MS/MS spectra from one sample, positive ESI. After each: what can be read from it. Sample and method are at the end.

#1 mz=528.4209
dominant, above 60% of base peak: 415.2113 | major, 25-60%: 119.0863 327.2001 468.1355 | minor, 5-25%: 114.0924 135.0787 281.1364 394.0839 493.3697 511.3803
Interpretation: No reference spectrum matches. Formula: undetermined. Fragments with one fitting formula: 119.0863 C9H11+, 114.0924 C6H12NO+. RT 0.6 min.

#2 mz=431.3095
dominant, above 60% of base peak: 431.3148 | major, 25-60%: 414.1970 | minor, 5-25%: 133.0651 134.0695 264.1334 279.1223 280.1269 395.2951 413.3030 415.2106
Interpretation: Ion formula probably C22H43N2O6+. The call may need more than this one scan. RT 0.8 min.

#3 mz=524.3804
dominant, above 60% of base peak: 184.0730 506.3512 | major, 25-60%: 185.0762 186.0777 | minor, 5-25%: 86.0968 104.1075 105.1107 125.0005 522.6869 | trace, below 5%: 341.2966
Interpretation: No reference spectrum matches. Formula: undetermined. Fragments with one fitting formula: 104.1075 C5H14NO+, 86.0968 C5H12N+. RT 1.7 min.

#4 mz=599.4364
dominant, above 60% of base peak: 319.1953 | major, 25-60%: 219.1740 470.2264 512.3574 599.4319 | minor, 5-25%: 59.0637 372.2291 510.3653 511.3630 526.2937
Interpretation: Ion formula probably C30H63O11+. The call may need more than this one scan. RT 1.9 min.

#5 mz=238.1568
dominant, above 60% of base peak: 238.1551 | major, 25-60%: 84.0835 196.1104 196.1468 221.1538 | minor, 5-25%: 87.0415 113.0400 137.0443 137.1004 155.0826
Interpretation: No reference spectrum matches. Formula: undetermined. Mass differences fit C2H2O to 196.1468, C3H6 to 196.1104. RT 2.1 min.

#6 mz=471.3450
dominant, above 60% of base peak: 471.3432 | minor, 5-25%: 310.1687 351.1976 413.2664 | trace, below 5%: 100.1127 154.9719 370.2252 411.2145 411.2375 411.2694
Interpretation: Ion formula probably C28H48NaO4+. Another ion of the same compound would help confirm this. RT 2.2 min.

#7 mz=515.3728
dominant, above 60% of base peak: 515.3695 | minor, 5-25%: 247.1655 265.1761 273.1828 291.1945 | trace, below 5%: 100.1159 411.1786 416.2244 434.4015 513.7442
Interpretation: Ion formula probably C30H52NaO5+. A better scan would help confirm this. RT 2.2 min.

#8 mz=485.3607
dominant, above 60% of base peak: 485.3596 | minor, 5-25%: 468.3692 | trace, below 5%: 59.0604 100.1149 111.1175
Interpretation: The ion is C29H50NaO4+. Another ion of the same compound would help confirm this. RT 5.0 min.

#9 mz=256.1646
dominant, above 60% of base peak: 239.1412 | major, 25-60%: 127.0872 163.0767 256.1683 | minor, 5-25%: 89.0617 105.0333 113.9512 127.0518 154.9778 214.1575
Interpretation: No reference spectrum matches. Formula: undetermined. Fragments with one fitting formula: 127.0872 C6H11N2O+. RT 5.5 min.

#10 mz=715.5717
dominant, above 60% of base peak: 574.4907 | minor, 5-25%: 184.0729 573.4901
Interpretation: Ion formula probably C40H80N2O6P+. RT 6.0 min.

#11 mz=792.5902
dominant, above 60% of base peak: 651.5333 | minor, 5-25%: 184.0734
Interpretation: A weak lead: PC O-38:6, C46H82NO7P, [M+H]+. Confidence 0.58. RT 6.8 min.
Peak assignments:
  184.0734 = C5H15NO4P+

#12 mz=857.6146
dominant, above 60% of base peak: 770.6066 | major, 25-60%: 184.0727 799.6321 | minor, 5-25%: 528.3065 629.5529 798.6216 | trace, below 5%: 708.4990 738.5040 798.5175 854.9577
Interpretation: Ion formula probably C48H87N2NaO7P+. Another ion of the same compound would help confirm this. Confidence 0.71. RT 7.1 min.
Peak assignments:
  528.3065 = C25H48NNaO7P+

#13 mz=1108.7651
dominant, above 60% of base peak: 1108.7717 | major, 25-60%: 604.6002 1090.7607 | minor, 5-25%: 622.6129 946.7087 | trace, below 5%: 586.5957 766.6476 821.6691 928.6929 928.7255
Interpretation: Likely formula C58H109NO18 ([M+H]+, ion C58H110NO18+). Class: Sphingolipids. Confidence 0.97. RT 7.5 min.
Peak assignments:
  1108.7717 = precursor
  1090.7607 = C58H108NO17+ (H2O lost)
  946.7087 = C48H100NO16+ (C10H10O2 lost)
  928.7255 = C56H98NO9+ (C2H12O9 lost)
  821.6691 = C46H93O11+
  622.6129 = C40H80NO3+
Ranked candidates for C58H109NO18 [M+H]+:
  CCCCCCCCCCCCCC=CC(O)C(COC1OC(COC2OC(CO)C(OC3OC(CO)C(O)C(O)C3O)C(O)C2O)C(O)C(O)C1O)NC(=O)CCCCCCCCCCCCCCCCCCCCC (0.14)
  CCCCCCCCCCCCCC=CC(O)C(COC1OC(CO)C(OC2OC(CO)C(OC3OC(CO)C(O)C(O)C3O)C(O)C2O)C(O)C1O)NC(=O)CCCCCCCCCCCCCCCCCCCCC (0.09)
  CCCCCCCCCCCCCCCCCCCCCCCCCCCCCCCCCC=CC(O)C(COC1OC(CO)C(OC2OC(CO)C(OC3OC(CO)C(O)C(O)C3O)C(O)C2O)C(O)C1O)NC(C)=O (0.05)
  iGb3Cer d18:1/22:0, CCCCCCCCCCCCCC=CC(O)C(COC1OC(CO)C(OC2OC(CO)C(O)C(OC3OC(CO)C(O)C(O)C3O)C2O)C(O)C1O)NC(=O)CCCCCCCCCCCCCCCCCCCCC (0.04)
  other (0.68)

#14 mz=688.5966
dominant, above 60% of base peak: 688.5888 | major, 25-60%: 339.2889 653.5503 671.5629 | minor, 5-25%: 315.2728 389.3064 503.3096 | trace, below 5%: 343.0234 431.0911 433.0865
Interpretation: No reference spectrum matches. Ranked ion formulas (unconfirmed): C42H78N3O4+ (54% of fragment height). RT 8.0 min.

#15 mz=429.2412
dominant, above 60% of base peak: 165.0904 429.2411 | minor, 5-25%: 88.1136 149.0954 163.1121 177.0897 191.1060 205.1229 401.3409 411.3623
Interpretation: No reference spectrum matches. Formula: undetermined. Fragments with one fitting formula: 163.1121 C11H15O+. RT 9.1 min.

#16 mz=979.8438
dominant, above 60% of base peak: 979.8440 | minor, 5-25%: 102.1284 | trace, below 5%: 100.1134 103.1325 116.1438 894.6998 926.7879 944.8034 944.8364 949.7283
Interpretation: Ion formula probably C62H111N2O6+. Another ion of the same compound would help confirm this. Confidence 0.67. RT 9.9 min.
Peak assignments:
  979.8440 = precursor
  944.8034 = C62H106NO5+ (H2O + NH3 lost)
  116.1438 = C7H18N+
  102.1284 = C6H16N+

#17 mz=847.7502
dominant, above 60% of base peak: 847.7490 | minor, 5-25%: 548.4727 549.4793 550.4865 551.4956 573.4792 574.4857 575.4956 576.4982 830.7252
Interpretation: Ion formula probably C52H99N2O6+. Another ion of the same compound would help confirm this. Confidence 0.52. RT 9.9 min.
Peak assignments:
  847.7490 = precursor
  830.7252 = C52H96NO6+ (NH3 lost)
  576.4982 = C36H66NO4+
  574.4857 = C36H64NO4+
  573.4792 = C36H63NO4+•
  550.4865 = C34H64NO4+

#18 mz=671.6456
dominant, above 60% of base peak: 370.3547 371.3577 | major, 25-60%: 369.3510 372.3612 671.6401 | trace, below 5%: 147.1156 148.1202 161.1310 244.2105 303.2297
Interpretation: Ion formula probably C44H83N2O2+. Another ion of the same compound would help confirm this. Confidence 0.68. RT 10.9 min.
Peak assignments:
  671.6401 = precursor
  369.3510 = C27H45+

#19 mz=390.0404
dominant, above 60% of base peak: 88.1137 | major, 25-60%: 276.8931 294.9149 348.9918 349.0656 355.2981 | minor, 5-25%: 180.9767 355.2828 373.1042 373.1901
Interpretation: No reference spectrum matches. Formula: undetermined. RT 11.0 min.

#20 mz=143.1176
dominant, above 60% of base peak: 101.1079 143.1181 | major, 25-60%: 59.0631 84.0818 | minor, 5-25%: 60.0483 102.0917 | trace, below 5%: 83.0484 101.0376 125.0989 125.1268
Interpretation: Ion formula probably C7H15N2O+. Another ion of the same compound would help confirm this. Confidence 0.78. RT 11.2 min.
Peak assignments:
  143.1181 = precursor
  102.0917 = C5H12NO+ (C2H3N lost)
  101.1079 = C5H13N2+ (C2H2O lost)
  84.0818 = C5H10N+ (C2H5NO lost)

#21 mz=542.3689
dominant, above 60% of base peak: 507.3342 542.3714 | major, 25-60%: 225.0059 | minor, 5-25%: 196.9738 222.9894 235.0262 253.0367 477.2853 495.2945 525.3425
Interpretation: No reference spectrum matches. Formula: undetermined. Mass differences fit NH3 to 525.3425, H2O + NH3 to 507.3342. RT 12.8 min.

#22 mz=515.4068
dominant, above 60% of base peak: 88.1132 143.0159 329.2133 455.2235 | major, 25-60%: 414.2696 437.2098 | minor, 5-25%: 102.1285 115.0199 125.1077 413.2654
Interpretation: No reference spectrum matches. Formula: undetermined. Fragments with one fitting formula: 125.1077 C7H13N2+, 102.1285 C6H16N+. RT 13.8 min.

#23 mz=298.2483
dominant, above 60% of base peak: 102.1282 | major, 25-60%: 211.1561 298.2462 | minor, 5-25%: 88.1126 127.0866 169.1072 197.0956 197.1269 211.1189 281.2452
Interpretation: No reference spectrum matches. Ranked ion formulas (unconfirmed): C16H32N3O2+ (45% of fragment height). Fragments with one fitting formula: 102.1282 C6H16N+, 88.1126 C5H14N+. RT 14.0 min.

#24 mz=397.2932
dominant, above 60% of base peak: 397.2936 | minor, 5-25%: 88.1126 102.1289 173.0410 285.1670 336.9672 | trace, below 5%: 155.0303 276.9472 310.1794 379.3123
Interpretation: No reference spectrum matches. Formula: undetermined. Fragments with one fitting formula: 88.1126 C5H14N+. RT 14.0 min.

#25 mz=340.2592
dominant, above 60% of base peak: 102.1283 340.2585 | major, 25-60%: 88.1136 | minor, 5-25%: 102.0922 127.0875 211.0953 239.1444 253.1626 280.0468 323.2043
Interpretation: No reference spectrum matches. Formula: undetermined. Fragments with one fitting formula: 127.0875 C6H11N2O+, 102.1283 C6H16N+, 102.0922 C5H12NO+. RT 15.3 min.

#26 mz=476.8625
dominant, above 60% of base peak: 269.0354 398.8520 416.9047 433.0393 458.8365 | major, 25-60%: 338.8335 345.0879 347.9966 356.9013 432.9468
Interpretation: Likely inorganic or metal-containing ion. Confidence 0.65. RT 17.8 min.

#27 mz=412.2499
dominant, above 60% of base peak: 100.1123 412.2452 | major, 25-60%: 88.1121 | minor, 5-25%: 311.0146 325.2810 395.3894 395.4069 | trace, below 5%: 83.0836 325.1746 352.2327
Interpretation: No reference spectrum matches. Ranked ion formulas (unconfirmed): C22H38NO4S+ (42% of fragment height). Fragments with one fitting formula: 100.1123 C6H14N+, 88.1121 C5H14N+. RT 18.4 min.

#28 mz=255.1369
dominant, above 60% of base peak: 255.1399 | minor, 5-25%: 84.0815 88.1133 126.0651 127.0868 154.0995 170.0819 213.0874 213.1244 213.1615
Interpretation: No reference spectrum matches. Formula: undetermined. Fragments with one fitting formula: 84.0815 C5H10N+. RT 18.9 min.

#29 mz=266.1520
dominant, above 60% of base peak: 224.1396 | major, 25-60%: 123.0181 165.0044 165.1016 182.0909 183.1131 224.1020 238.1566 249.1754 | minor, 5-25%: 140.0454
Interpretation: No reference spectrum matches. Formula: undetermined. RT 19.5 min.

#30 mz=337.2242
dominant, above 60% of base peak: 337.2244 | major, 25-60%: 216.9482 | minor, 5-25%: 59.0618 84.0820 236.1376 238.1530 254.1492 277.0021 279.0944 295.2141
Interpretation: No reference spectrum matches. Formula: undetermined. Mass differences fit C2H2O to 295.2141. RT 19.6 min.

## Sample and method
Source: Homo sapiens
Clinical group: scleroderma, low risk of PAH
Material: plasma
Method: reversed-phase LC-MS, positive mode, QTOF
Treatment: rest
Title: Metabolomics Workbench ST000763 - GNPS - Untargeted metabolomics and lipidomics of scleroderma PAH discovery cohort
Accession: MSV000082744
